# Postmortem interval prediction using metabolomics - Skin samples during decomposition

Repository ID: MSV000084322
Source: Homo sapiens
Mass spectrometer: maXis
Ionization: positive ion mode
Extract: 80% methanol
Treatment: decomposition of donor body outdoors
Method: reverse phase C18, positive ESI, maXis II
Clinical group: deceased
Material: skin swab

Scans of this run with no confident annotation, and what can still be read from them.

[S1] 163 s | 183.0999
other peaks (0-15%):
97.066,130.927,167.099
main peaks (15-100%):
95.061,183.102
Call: Best ion formula, uncertain: C10H15O3+. A better scan would help confirm this.

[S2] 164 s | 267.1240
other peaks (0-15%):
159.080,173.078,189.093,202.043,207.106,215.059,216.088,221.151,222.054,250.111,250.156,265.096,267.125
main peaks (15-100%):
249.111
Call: Best ion formula, uncertain: C14H19O5+. A better scan would help confirm this. Confidence 0.77.
Peaks:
- 159.080: C11H11O+
- 189.093: C12H13O2+ loss of C2H6O3
- 249.111: C14H17O4+ loss of H2O
- 267.125: C14H19O5+ (precursor)

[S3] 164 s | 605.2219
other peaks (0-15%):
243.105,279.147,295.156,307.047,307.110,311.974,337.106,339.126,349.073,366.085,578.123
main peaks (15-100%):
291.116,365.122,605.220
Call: [M+Na]+ of C28H38O13; a weak lead is Lyoniresinol 9'-glucoside, COc1cc(C2c3c(cc(OC)c(O)c3OC)CC(CO)C2COC2OC(CO)C(O)C(O)C2O)cc(OC)c1O or something close to it. A better scan would help confirm this. Confidence 0.50.
Peaks:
- 279.147: C12H23O7+
- 295.156: C16H23O5+
- 307.047: C14H11O8+
- 337.106: C18H18NaO5+
- 605.220: C28H38NaO13+ (precursor)
Chance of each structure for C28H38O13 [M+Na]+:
- 0.50 Lyoniresinol 9'-glucoside, COc1cc(C2c3c(cc(OC)c(O)c3OC)CC(CO)C2COC2OC(CO)C(O)C(O)C2O)cc(OC)c1O
- 0.50 none of these

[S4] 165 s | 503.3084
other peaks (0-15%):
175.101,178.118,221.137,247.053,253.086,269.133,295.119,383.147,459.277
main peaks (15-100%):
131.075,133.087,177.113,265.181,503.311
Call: Likely undecaethylene glycol, OCCOCCOCCOCCOCCOCCOCCOCCOCCOCCOCCO (C22H46O12, [M+H]+). Class: Organooxygen compounds. Confidence 0.85.
Peaks:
- 133.087: C6H13O3+ (piece *CCOCCOCCO)
- 177.113: C8H17O4+ (piece *CCOCCOCCOCCO)
- 221.137: C10H21O5+ (piece *CCOCCOCCOCCOCCO)
- 265.181: C16H25O3+
- 459.277: C20H43O11+ loss of C2H4O
- 503.311: C22H47O12+ (precursor)
Chance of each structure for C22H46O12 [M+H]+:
- 0.85 undecaethylene glycol, OCCOCCOCCOCCOCCOCCOCCOCCOCCOCCOCCO
- 0.15 none of these

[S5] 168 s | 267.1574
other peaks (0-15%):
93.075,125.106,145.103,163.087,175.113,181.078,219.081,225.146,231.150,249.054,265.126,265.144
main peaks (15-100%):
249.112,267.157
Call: Ion formula C13H24NaO4+; adduct and structure open. A better scan would help confirm this.

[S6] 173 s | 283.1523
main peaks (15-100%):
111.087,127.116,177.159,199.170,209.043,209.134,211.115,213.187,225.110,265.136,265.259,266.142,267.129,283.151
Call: Best ion formula, uncertain: C15H23O5+. A better scan would help confirm this. Some main peaks are unassigned, so the spectrum may be mixed.

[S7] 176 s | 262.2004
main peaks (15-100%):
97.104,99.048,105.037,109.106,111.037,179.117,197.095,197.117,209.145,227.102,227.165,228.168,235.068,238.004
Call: Ion formula C13H28NO4+; adduct and structure open. A better scan would help confirm this.

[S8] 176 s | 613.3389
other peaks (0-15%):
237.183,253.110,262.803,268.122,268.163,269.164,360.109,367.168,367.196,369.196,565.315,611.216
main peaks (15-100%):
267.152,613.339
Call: Best ion formula, uncertain: C26H54NaO14+. Another ion of the same compound would help confirm this.

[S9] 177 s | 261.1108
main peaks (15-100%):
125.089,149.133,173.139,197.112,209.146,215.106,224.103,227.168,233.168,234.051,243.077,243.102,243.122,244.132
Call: Best ion formula, uncertain: C13H18NaO4+. Another ion of the same compound would help confirm this. Some main peaks are unassigned, so the spectrum may be mixed.

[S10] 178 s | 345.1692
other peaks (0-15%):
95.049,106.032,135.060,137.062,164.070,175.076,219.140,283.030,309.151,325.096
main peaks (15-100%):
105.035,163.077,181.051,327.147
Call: Ion C20H25O5+, likely [M+H]+ of C20H24O5; structure open. Confidence 0.77.
Peaks:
- 95.049: C6H7O+
- 105.035: C7H5O+
- 163.077: C10H11O2+
- 175.076: C11H11O2+
- 181.051: C9H9O4+
- 219.140: C14H19O2+
- 309.151: C20H21O3+ loss of 2 H2O

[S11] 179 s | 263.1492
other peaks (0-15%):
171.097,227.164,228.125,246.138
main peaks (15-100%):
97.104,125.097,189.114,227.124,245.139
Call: Ion C12H23O6+, likely [M+H]+ of C12H22O6; structure open. A better scan would help confirm this. Confidence 0.93.
Peaks:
- 125.097: C8H13O+
- 189.114: C9H17O4+ loss of C3H6O2
- 245.139: C12H21O5+ loss of H2O

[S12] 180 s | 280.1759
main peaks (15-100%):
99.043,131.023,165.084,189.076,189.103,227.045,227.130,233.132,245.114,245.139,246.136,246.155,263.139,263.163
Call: Ion formula C12H26NO6+; adduct and structure open. A better scan would help confirm this.

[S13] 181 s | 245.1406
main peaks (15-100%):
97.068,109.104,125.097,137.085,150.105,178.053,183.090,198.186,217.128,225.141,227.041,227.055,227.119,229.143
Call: Best ion formula, uncertain: C12H21O5+. A better scan would help confirm this. Some main peaks are unassigned, so the spectrum may be mixed.

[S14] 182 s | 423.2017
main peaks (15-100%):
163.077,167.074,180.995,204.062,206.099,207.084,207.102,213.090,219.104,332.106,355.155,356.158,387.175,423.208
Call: Ion formula C22H31O8+; adduct and structure open. A better scan would help confirm this. Some main peaks are unassigned, so the spectrum may be mixed.

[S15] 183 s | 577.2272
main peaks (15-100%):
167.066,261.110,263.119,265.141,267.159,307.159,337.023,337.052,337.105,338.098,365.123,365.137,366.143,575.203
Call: Best ion formula, uncertain: C27H38NaO12+. Another ion of the same compound would help confirm this. Confidence 0.63.
Peaks:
- 337.023: C14H9O10+
- 337.052: C13H14NaO9+
- 337.105: C18H18NaO5+
- 365.137: C20H22NaO5+

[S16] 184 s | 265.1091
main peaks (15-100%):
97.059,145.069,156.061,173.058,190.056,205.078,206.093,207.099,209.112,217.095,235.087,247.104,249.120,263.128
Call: Best ion formula, uncertain: C14H17O5+. A better scan would help confirm this. Some main peaks are unassigned, so the spectrum may be mixed.

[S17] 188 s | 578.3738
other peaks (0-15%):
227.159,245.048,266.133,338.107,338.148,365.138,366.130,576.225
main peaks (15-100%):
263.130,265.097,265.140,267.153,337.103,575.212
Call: Formula candidates: C31H52N3O7+ 0.09. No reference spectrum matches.

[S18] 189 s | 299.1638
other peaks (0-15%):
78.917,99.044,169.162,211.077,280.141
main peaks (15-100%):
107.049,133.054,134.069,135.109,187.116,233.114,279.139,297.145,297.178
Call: Best ion formula, uncertain: C19H23O3+. Some main peaks are unassigned, so the spectrum may be mixed.

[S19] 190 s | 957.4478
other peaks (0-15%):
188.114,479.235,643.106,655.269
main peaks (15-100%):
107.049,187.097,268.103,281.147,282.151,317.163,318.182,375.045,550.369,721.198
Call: Ion formula C50H69O18+; adduct and structure open. A better scan would help confirm this. Confidence 0.92.
Peaks:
- 107.049: C7H7O+
- 187.097: C9H15O4+
- 317.163: C15H25O7+
- 655.269: C35H43O12+
- 721.198: C33H37O18+
Chance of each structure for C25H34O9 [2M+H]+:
- 0.25 OCC1OC(OC(CCc2ccc(O)cc2)CC(O)CCc2ccc(O)cc2)C(O)C(O)C1O
- 0.75 none of these

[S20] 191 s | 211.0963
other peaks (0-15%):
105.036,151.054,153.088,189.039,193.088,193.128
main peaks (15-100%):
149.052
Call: Best ion formula, uncertain: C11H15O4+. A better scan would help confirm this. Some main peaks are unassigned, so the spectrum may be mixed.

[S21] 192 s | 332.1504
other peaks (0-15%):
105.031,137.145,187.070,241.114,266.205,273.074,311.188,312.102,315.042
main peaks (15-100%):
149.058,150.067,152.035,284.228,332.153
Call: Likely Diethylene glycol dibenzoate, O=C(OCCOCCOC(=O)c1ccccc1)c1ccccc1 (C18H18O5, [M+NH4]+). A better scan would help confirm this. Confidence 0.73.
Peaks:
- 149.058: C9H9O2+ (piece *CCOC(=O)c1ccccc1)
- 152.035: C7H6NO3+
- 273.074: C15H13O5+ loss of C3H9N
- 332.153: C18H22NO5+ (precursor)
Chance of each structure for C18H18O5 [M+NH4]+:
- 0.73 Diethylene glycol dibenzoate, O=C(OCCOCCOC(=O)c1ccccc1)c1ccccc1
- 0.27 none of these

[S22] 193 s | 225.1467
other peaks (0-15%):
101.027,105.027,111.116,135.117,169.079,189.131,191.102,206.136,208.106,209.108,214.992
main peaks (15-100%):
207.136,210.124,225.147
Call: Best ion formula, uncertain: C13H21O3+. A better scan would help confirm this.

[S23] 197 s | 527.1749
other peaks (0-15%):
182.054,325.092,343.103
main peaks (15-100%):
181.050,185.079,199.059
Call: [M+H]+ of C24H30O13; a weak lead is COc1cc(C(=O)OCC2OC(Oc3cc(OC)c(OC)c(OC)c3)C(O)C(O)C2O)cc(OC)c1O or something close to it. Class: Tannins. Confidence 0.53.
Peaks:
- 181.050: C9H9O4+
- 199.059: C9H11O5+
- 325.092: C15H17O8+
- 343.103: C15H19O9+
Chance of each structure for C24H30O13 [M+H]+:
- 0.12 COc1cc(C(=O)OCC2OC(Oc3cc(OC)c(OC)c(OC)c3)C(O)C(O)C2O)cc(OC)c1O
- 0.04 COc1cc(OC)c(OC2OC(COC(=O)c3cc(OC)c(O)c(OC)c3)C(O)C(O)C2O)c(OC)c1 (in silico)
- 0.84 none of these

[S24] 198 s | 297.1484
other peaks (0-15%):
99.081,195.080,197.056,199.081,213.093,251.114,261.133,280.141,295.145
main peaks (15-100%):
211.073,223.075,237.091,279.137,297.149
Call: Ion C19H21O3+, likely [M+H]+ of C19H20O3; structure open. A better scan would help confirm this. Confidence 0.76.
Peaks:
- 99.081: C6H11O+
- 195.080: C14H11O+
- 213.093: C14H13O2+ loss of C5H8O
- 223.075: C15H11O2+ loss of C4H10O
- 237.091: C16H13O2+ loss of C3H8O
- 279.137: C19H19O2+ loss of H2O

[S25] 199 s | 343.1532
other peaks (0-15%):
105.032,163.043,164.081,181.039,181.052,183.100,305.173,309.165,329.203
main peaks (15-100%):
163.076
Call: Tentatively Di(propylene glycol) dibenzoate, CC(COCC(C)OC(=O)c1ccccc1)OC(=O)c1ccccc1 (C20H22O5, [M+H]+). Confidence 0.54.
Peaks:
- 105.032: C7H5O+
- 163.076: C10H11O2+
Chance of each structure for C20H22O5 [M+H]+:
- 0.54 Di(propylene glycol) dibenzoate, CC(COCC(C)OC(=O)c1ccccc1)OC(=O)c1ccccc1
- 0.04 2-(2-benzoyloxypropoxy)propyl benzoate, CC(COC(=O)c1ccccc1)OCC(C)OC(=O)c1ccccc1
- 0.42 none of these

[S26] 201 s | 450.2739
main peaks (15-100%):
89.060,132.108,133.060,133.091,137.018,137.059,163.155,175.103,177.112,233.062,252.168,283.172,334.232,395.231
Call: Small ions: 163.155 C6H19N4O+, 89.060 C4H9O2+. Often a marker: 89.060 (polyethylene glycol unit); isomers are possible. Formula: undetermined. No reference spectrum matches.

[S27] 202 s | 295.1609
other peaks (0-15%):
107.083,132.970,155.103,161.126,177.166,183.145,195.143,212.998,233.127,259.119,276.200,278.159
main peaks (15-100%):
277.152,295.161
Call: Mass differences fit H2O to 277.152. Formula: undetermined. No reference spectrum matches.

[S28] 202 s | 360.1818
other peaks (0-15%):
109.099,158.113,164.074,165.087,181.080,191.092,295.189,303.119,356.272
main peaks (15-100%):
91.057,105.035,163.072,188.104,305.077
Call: Best ion formula, uncertain: C20H26NO5+. A better scan would help confirm this. Some main peaks are unassigned, so the spectrum may be mixed.

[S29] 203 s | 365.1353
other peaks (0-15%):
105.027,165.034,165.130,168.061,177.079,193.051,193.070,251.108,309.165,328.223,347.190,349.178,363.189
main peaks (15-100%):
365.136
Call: Ion formula C20H22NaO5+; adduct and structure open. Another ion of the same compound would help confirm this.
